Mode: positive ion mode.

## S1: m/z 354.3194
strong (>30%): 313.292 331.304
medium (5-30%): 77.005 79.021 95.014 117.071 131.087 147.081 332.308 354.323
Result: No annotation. Retention time: 7.5 min.

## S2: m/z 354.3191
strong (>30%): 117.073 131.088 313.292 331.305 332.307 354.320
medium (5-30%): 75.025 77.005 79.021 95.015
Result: No confident match or formula. Retention time: 7.5 min.

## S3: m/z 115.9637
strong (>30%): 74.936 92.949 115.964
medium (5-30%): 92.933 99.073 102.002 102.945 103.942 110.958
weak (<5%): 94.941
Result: Reads as inorganic or metal-containing ion. (p = 0.80). Retention time: 7.6 min.

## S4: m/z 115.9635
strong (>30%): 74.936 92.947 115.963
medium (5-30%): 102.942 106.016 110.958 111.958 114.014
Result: Reads as inorganic or metal-containing ion. (p = 0.80). Retention time: 7.6 min.

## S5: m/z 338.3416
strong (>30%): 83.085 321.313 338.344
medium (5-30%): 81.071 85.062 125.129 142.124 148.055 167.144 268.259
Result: C22H44NO+; most likely C22H43NO as [M+H]+. No structure assigned. Retention time: 7.7 min.

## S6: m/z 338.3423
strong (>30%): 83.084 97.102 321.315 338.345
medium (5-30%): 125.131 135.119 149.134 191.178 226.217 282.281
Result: Mass differences fit NH3 to 321.315, C4H8 to 282.281. Formula candidates: C22H44NO+, score 0.80. Top candidate: [M+H]+ of C22H43NO. Assuming C22H44NO+: assigned ions: 321.315 C22H41O+, 282.281 C18H36NO+, 226.217 C14H28NO+, 149.134 C11H17+, 125.131 C9H17+, 97.102 C7H13+, 83.084 C6H11+. Retention time: 7.7 min.

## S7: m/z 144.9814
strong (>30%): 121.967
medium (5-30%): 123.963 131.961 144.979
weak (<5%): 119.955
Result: Reads as inorganic or metal-containing ion. (p = 0.80). Retention time: 7.8 min.

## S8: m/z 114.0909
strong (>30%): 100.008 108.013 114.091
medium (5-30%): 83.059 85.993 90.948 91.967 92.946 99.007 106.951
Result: Ion formula C6H12NO+; adduct and structure open. This scan alone may not settle the call. Much of the strong signal is not assigned to this ion. Retention time: 7.8 min.

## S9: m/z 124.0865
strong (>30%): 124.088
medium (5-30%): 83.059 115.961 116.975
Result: Ion formula C6H10N3+; adduct and structure open. This scan alone may not settle the call. Retention time: 7.9 min.

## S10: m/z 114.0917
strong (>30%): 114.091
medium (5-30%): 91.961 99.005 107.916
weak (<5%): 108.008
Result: Best ion formula, uncertain: C6H12NO+. Retention time: 7.9 min.

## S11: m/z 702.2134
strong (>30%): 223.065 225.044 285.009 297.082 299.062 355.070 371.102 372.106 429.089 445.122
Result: Reads as siloxane background ion. (p = 0.95). Retention time: 7.9 min.

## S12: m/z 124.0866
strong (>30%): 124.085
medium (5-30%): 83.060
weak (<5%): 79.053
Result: Ion formula C6H10N3+; adduct and structure open. This scan alone may not settle the call. (p = 0.97). Retention time: 7.9 min.
Peaks: 124.085 C6H10N3+ (precursor); 83.060 C4H7N2+ (loss of C2H3N)

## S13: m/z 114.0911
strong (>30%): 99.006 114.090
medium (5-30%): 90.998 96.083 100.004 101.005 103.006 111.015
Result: Best ion formula, uncertain: C6H12NO+. Retention time: 7.9 min.

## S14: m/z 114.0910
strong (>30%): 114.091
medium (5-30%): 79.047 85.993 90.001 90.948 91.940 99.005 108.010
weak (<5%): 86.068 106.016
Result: Best ion formula, uncertain: C6H12NO+. Retention time: 8.0 min.

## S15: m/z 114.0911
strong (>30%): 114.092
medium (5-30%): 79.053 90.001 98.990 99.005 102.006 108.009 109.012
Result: Best ion formula, uncertain: C6H12NO+. Retention time: 8.0 min.

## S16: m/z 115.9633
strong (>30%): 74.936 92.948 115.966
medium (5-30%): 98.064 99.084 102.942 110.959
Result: Reads as inorganic or metal-containing ion. (p = 0.80). Retention time: 8.0 min.

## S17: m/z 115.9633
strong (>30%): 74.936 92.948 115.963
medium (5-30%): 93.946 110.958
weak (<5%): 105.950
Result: Reads as inorganic or metal-containing ion. (p = 0.80). Retention time: 8.1 min.

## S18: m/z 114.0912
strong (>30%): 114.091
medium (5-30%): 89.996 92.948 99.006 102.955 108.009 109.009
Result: Best ion formula, uncertain: C6H12NO+. Retention time: 8.1 min.

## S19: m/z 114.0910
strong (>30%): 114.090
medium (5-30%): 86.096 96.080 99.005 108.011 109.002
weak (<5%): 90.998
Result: Best ion formula, uncertain: C6H12NO+. This scan alone may not settle the call. Retention time: 8.1 min.

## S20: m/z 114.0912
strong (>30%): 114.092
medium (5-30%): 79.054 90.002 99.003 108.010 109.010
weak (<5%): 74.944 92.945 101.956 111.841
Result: Best ion formula, uncertain: C6H12NO+. Retention time: 8.2 min.

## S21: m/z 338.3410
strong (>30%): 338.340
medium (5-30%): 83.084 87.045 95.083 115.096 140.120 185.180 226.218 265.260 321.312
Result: Best ion formula, uncertain: C22H44NO+. Retention time: 8.3 min.

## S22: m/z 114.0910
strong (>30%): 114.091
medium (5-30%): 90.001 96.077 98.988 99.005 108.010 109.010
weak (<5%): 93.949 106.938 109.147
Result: Best ion formula, uncertain: C6H12NO+. Retention time: 8.3 min.

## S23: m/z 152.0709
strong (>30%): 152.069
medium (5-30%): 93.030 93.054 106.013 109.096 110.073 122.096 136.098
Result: Best ion formula, uncertain: C8H10NO2+. Retention time: 8.4 min.

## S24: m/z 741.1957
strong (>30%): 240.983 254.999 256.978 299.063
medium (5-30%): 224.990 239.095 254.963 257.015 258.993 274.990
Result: Reads as siloxane background ion. This scan alone may not settle the call. (p = 0.93). Retention time: 8.4 min.

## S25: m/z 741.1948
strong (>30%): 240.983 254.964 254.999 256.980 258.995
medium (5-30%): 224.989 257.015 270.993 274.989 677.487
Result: Reads as siloxane background ion. This scan alone may not settle the call. (p = 0.93). Retention time: 8.4 min.

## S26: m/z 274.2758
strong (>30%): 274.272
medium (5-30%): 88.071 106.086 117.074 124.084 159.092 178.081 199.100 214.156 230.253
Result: Best ion formula, uncertain: C16H36NO2+. This scan alone may not settle the call. Retention time: 8.4 min.

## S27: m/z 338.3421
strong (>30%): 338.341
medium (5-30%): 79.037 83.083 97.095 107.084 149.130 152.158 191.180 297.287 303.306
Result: Ion formula C22H44NO+; adduct and structure open. This scan alone may not settle the call. Retention time: 8.4 min.

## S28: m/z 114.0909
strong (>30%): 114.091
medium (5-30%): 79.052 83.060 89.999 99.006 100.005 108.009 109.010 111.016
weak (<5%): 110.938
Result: Ion formula C6H12NO+; adduct and structure open. This scan alone may not settle the call. Retention time: 8.5 min.

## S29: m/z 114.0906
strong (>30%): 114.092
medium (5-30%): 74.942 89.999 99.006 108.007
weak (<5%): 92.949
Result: Best ion formula, uncertain: C6H12NO+. This scan alone may not settle the call. Retention time: 8.5 min.

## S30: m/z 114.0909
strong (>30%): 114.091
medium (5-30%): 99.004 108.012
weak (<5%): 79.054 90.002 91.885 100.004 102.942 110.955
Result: Best ion formula, uncertain: C6H12NO+. Retention time: 8.6 min.

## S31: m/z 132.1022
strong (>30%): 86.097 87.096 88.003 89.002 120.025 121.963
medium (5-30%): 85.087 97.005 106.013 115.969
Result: C6H14NO2+; most likely C6H13NO2 as [M+H]+. No structure assigned. Much of the strong signal is not assigned to this ion. Retention time: 8.7 min.

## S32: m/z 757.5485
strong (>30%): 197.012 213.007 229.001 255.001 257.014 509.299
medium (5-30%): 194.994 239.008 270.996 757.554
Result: No annotation. Retention time: 8.8 min.

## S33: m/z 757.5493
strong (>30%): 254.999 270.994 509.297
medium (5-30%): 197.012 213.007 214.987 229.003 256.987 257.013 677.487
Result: Formula candidates: C41H78N2O8P+, score 0.09. Retention time: 9.0 min.

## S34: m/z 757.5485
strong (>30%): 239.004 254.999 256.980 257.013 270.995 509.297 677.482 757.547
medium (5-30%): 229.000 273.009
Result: Formula candidates: C41H78N2O8P+, score 0.10. Retention time: 9.1 min.

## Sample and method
Instrument: maXis 4G
Run type: blank
Project: AMG Bloom Attack
